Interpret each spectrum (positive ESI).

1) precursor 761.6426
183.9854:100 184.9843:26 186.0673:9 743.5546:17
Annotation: Ion formula probably C43H88N2O6P+. What was isolated is the M+2 isotope of that ion. RT = 1330 s

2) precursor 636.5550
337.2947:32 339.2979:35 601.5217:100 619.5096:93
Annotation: Ion formula C39H74NO5+; adduct and structure open. RT = 1343 s

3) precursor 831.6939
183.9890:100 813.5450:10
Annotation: Likely formula C47H95N2O7P ([M+H]+, ion C47H96N2O7P+). A better scan would help confirm this. RT = 1353 s

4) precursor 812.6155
184.0457:46 627.6080:3 628.5230:17[C44H68O2+•] 629.5292:7 751.7454:13 752.5364:100[C43H77O8P+•] 753.4920:36
Annotation: Ion formula probably C46H87NO8P+. Class: Glycerophospholipids. A better scan would help confirm this. RT = 1317 s

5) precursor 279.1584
149.0233:100[C8H5O3+] 166.0626:8 184.0730:14[C9H12O4+•]
Annotation: Tentatively Dibutyl phthalate, CCCCOC(=O)c1ccccc1C(=O)OCCCC or a related isomer (C16H22O4, [M+H]+). Class: Benzene and substituted derivatives. RT = 1338 s.
Ranked candidates for C16H22O4 [M+H]+: Dibutyl phthalate, CCCCOC(=O)c1ccccc1C(=O)OCCCC: 0.50; Diisobutyl phthalate, CC(C)COC(=O)c1ccccc1C(=O)OCC(C)C: 0.07; MEHP, CCCCC(CC)COC(=O)c1ccccc1C(=O)O: 0.05; none of these: 0.38

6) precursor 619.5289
95.0853:31[C7H11+] 97.1010:19[C7H13+] 107.0855:9[C8H11+] 109.1011:27[C8H13+] 111.1168:12[C8H15+] 119.0856:7[C9H11+] 121.1012:20[C9H13+] 123.1169:18[C9H15+] 133.1014:10[C10H13+] 135.1170:17[C10H15+] 137.1326:11[C10H17+] 147.1170:11[C11H15+] 149.1326:12[C11H17+] 151.1481:8[C11H19+] 161.1326:9[C12H17+] 163.1482:8[C12H19+] 175.1482:8[C13H19+] 245.2271:7[C18H29+] 263.2370:12[C18H31O+] 277.2525:7[C19H33O+] 291.2684:6[C20H35O+] 337.2738:9[C21H37O3+] 339.2896:8[C21H39O3+] 509.4720:11[C36H61O+] 527.4830:71[C36H63O2+ (C3H8O3 lost)] 545.4935:71[C36H65O3+ (C3H6O2 lost)] 601.5200:48[C39H69O4+ (H2O lost)] 619.5301:100[C39H71O5+ (precursor)]
Annotation: Ion formula probably C39H71O5+. RT = 1346 s

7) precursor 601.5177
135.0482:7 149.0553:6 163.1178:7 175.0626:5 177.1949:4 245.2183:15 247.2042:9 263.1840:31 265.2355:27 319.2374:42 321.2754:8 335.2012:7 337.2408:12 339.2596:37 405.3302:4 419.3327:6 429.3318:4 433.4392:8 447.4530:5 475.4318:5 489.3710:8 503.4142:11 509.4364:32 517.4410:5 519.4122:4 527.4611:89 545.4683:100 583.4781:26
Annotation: Ion formula probably C39H69O4+. A better scan would help confirm this. RT = 1344 s

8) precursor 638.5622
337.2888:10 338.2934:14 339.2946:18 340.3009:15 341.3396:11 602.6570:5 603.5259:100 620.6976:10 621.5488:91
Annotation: Likely inorganic or metal-containing ion. RT = 1348 s

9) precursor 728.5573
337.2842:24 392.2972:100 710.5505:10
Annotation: Ion formula probably C41H79NO7P+. A better scan would help confirm this. RT = 1322 s

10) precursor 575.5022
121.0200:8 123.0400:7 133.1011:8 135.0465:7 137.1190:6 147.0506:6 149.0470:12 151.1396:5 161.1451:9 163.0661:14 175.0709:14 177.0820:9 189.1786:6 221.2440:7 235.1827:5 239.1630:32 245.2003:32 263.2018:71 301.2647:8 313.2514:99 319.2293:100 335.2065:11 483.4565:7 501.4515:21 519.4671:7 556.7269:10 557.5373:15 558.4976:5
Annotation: Ion formula probably C37H67O4+. RT = 1341 s

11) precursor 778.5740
294.2321:4 387.2000:34 392.2231:100[C25H30NO3+] 420.2336:4 637.4840:4 653.4795:4 654.4857:3 743.4389:3 760.4677:12
Annotation: Ion formula C45H81NO7P+; adduct and structure open. Class: Glycerophospholipids. A better scan would help confirm this. RT = 1341 s

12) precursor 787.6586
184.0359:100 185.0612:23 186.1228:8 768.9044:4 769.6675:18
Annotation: Ion formula probably C45H90N2O6P+. What was isolated is the M+2 isotope of that ion. RT = 1340 s

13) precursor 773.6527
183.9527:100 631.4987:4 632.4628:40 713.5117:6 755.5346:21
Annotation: Ion formula C44H90N2O6P+; adduct and structure open. A better scan would help confirm this. Much of the strong signal is not assigned to this ion. RT = 1350 s

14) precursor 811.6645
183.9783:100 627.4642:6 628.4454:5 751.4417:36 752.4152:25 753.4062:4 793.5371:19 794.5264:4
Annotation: Ion formula probably C47H92N2O6P+. A better scan would help confirm this. RT = 1326 s

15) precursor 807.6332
146.9819:11[C2H5NaO4P+] 624.5697:100 748.5629:32[C42H80NNaO6P+ (C3H9N lost)]
Annotation: Tentatively the lipid SM 40:2;O2 (C45H89N2O6P, [M+Na]+). RT = 1334 s

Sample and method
Organism or sample type: Homo sapiens
Instrument: LTQ Velos ETD
Run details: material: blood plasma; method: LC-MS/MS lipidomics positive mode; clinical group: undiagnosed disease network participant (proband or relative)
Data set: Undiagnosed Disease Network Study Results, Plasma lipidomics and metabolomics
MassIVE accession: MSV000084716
